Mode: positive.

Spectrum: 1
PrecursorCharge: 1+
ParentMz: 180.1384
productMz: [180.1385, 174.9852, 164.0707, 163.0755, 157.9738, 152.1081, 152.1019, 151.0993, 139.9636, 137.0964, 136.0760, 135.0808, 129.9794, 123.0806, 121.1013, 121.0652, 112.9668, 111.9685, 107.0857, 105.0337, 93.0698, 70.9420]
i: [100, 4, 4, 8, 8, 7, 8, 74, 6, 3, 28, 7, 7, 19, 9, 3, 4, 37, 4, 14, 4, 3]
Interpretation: Best ion formula, uncertain: C11H18NO+. Estimated probability 0.78. tR 2.2 min.
Peaks: 93.0698: C7H9+ (loss of C4H9NO) | 107.0857: C8H11+ (loss of C3H7NO) | 121.0652: C8H9O+ (loss of C3H9N) | 121.1013: C9H13+ (loss of C2H5NO) | 123.0806: C8H11O+ (loss of C3H7N) | 135.0808: C9H11O+ (loss of C2H7N) | 136.0760: C8H10NO+ (loss of C3H8) | 137.0964: C9H13O+ (loss of C2H5N) | 151.0993: C9H13NO+• | 152.1081: C9H14NO+ (loss of C2H4) | 180.1385: C11H18NO+ precursor

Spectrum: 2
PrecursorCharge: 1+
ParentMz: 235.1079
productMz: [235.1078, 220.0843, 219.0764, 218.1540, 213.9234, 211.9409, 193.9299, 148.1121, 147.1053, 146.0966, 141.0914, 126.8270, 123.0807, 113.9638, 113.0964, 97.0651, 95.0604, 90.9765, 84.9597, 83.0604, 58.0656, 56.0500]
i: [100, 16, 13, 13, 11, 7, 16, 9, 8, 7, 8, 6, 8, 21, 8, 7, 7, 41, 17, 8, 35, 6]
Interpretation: Best ion formula, uncertain: C12H15N2O3+. This ion alone may not settle the call. tR 2.2 min.

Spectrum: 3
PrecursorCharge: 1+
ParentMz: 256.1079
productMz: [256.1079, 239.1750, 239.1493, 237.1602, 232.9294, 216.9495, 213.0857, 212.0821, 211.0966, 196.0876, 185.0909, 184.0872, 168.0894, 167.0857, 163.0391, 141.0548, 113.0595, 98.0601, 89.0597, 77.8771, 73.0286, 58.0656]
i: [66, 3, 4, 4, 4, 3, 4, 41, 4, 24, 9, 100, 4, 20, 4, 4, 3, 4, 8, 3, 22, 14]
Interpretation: Precursor loses C2H4O2 to 196.0876. Ranked ion formulas (unconfirmed): C14H14N3O2+, score 0.81. Top candidate: [M+H]+ of C14H13N3O2. If C14H14N3O2+: peaks explained: 212.0821 C12H10N3O+, 196.0876 C12H10N3+, 184.0872 C11H10N3+, 167.0857 C13H11+, 73.0286 C3H5O2+, 58.0656 C3H8N+. tR 2.2 min.

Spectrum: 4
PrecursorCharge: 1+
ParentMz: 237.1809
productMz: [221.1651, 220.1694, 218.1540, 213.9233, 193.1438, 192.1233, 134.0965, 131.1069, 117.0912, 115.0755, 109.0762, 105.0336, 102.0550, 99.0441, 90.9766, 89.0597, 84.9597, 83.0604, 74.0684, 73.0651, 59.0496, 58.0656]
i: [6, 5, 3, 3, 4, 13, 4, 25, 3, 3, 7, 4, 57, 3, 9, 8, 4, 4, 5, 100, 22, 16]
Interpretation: Likely formula C10H21NO4 ([M+NH4]+, ion C10H25N2O4+). Estimated probability 0.87. tR 2.3 min.
Peaks: 58.0656: C3H8N+ | 59.0496: C3H7O+ | 73.0651: C4H9O+ | 83.0604: C4H7N2+ | 89.0597: C4H9O2+ | 102.0550: C4H8NO2+ | 105.0336: C7H5O+ | 109.0762: C6H9N2+ | 131.1069: C7H15O2+ | 192.1233: C8H18NO4+ (loss of C2H7N)

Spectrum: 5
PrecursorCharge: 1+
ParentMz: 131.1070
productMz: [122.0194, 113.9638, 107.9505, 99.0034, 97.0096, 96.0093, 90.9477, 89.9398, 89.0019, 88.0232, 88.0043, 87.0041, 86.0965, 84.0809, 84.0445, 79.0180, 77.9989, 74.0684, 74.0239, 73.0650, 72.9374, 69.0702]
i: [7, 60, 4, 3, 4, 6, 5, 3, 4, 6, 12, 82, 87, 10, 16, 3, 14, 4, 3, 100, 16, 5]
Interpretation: Fragments with one fitting formula: 86.0965 C5H12N+, 84.0809 C5H10N+, 73.0650 C4H9O+, 69.0702 C5H9+. Often a marker: 86.0965 (leucine or isoleucine immonium); isomers are possible. tR 2.3 min.

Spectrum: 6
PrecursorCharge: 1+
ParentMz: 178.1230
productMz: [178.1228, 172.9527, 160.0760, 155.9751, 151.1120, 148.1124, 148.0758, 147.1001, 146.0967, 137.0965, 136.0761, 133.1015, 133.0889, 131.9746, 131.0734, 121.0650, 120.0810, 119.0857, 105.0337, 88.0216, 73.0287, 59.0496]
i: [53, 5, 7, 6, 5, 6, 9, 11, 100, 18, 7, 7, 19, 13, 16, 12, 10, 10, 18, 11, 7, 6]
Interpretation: Likely formula C11H15NO ([M+H]+, ion C11H16NO+). Estimated probability 0.89. tR 2.5 min.
Peaks: 59.0496: C3H7O+ | 105.0337: C7H5O+ (loss of C4H11N) | 119.0857: C9H11+ (loss of C2H5NO) | 120.0810: C8H10N+ (loss of C3H6O) | 121.0650: C8H9O+ (loss of C3H7N) | 131.0734: C9H9N+• | 133.0889: C9H11N+• | 133.1015: C10H13+ (loss of CH3NO) | 136.0761: C8H10NO+ (loss of C3H6) | 137.0965: C9H13O+ (loss of C2H3N) | 146.0967: C10H12N+ (loss of CH4O) | 148.0758: C9H10NO+ (loss of C2H6) | 148.1124: C10H14N+ (loss of CH2O) | 151.1120: C10H15O+ (loss of HCN) | 178.1228: C11H16NO+ precursor

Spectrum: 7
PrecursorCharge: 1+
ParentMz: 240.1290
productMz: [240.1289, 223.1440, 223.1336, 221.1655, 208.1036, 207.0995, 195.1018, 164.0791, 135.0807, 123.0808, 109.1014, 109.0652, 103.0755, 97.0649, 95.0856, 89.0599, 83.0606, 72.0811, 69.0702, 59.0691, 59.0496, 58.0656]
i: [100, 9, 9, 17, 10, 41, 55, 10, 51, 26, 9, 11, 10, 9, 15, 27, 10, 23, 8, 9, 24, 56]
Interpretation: Fragments with one fitting formula: 83.0606 C4H7N2+. tR 2.5 min.

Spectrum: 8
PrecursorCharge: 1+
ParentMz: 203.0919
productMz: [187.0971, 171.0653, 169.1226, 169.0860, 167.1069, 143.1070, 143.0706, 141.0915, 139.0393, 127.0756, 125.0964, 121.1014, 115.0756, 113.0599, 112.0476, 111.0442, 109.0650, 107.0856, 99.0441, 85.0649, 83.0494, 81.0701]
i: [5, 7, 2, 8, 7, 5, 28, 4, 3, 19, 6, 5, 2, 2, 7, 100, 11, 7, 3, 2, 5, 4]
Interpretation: Best ion formula, uncertain: C9H15O5+. Estimated probability 0.77. tR 2.6 min.
Peaks: 81.0701: C6H9+ | 83.0494: C5H7O+ | 107.0856: C8H11+ (loss of CH4O5) | 109.0650: C7H9O+ (loss of C2H6O4) | 111.0442: C6H7O2+ (loss of C3H8O3) | 125.0964: C8H13O+ (loss of CH2O4) | 127.0756: C7H11O2+ (loss of C2H4O3) | 143.0706: C7H11O3+ (loss of C2H4O2) | 171.0653: C8H11O4+ (loss of CH4O)

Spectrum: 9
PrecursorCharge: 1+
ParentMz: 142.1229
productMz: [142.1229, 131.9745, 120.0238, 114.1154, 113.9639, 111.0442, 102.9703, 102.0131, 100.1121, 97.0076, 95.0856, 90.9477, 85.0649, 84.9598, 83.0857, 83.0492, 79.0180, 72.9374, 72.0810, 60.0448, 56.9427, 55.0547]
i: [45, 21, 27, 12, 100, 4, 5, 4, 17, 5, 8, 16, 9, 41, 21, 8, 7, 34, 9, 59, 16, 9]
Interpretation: Likely formula C8H15NO ([M+H]+, ion C8H16NO+). Much of the strong signal is not assigned to this ion. tR 2.7 min.

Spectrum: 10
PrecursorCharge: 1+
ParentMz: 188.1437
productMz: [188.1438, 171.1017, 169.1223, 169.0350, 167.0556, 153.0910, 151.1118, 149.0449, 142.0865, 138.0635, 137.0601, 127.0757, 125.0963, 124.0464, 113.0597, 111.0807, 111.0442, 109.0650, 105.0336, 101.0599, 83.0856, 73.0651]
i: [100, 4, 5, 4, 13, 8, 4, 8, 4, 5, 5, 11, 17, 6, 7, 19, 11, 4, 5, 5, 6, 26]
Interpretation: Fragments with one fitting formula: 83.0856 C6H11+. tR 2.8 min.

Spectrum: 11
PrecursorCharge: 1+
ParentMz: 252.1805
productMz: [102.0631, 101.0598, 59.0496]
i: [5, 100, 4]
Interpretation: Best ion formula, uncertain: C11H26NO5+. Estimated probability 0.80. tR 3.0 min.
Peaks: 59.0496: C3H7O+ | 101.0598: C5H9O2+

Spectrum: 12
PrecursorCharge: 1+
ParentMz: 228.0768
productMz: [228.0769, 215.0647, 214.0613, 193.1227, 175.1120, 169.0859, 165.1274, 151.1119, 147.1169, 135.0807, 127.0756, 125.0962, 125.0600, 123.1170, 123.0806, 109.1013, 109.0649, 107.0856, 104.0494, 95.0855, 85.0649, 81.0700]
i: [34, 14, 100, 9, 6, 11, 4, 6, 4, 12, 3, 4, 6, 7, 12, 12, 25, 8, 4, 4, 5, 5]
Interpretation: Fragments with one fitting formula: 151.1119 C10H15O+, 135.0807 C9H11O+, 123.1170 C9H15+, 123.0806 C8H11O+, 109.1013 C8H13+, 109.0649 C7H9O+, 107.0856 C8H11+, 81.0700 C6H9+. tR 3.0 min.

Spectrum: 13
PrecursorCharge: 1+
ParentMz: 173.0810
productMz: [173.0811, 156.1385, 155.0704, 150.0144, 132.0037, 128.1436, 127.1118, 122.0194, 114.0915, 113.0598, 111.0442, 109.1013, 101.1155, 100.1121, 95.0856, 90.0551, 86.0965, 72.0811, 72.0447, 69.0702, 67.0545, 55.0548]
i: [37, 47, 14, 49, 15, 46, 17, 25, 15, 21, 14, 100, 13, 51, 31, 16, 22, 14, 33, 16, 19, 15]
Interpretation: Precursor loses H2O to 155.0704, C2H4O2 to 113.0598. Fragments with one fitting formula: 155.0704 C8H11O3+, 113.0598 C6H9O2+, 111.0442 C6H7O2+, 95.0856 C7H11+, 69.0702 C5H9+, 67.0545 C5H7+, 55.0548 C4H7+. tR 3.0 min.

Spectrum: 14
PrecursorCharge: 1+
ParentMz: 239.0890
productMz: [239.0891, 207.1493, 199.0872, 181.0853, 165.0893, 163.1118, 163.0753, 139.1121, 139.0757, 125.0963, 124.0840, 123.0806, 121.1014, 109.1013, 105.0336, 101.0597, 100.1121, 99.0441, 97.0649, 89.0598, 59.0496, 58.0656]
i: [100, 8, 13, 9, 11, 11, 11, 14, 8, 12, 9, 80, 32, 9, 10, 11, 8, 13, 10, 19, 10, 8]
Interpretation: Best ion formula, uncertain: C10H16NaO5+. This ion alone may not settle the call. Estimated probability 0.77. tR 3.1 min.
Peaks: 59.0496: C3H7O+ | 89.0598: C4H9O2+ | 97.0649: C6H9O+ | 99.0441: C5H7O2+ | 101.0597: C5H9O2+ | 105.0336: C7H5O+ | 109.1013: C8H13+ | 121.1014: C9H13+ | 123.0806: C8H11O+ | 125.0963: C8H13O+ | 139.0757: C8H11O2+ | 163.0753: C10H11O2+ (loss of H5NaO3) | 165.0893: C8H14NaO2+ (loss of C2H2O3) | 181.0853: C10H13O3+ (loss of H3NaO2) | 239.0891: C10H16NaO5+ precursor

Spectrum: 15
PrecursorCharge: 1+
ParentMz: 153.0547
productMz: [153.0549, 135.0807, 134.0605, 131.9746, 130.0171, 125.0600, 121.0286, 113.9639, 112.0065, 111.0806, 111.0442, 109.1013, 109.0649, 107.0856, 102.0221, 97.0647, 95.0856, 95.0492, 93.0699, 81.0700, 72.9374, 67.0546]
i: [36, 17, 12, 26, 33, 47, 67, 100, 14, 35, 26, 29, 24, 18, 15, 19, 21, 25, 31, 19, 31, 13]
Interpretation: Ion formula C8H9O3+; adduct and structure open. tR 3.1 min.

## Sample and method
Run details: blank or medium control
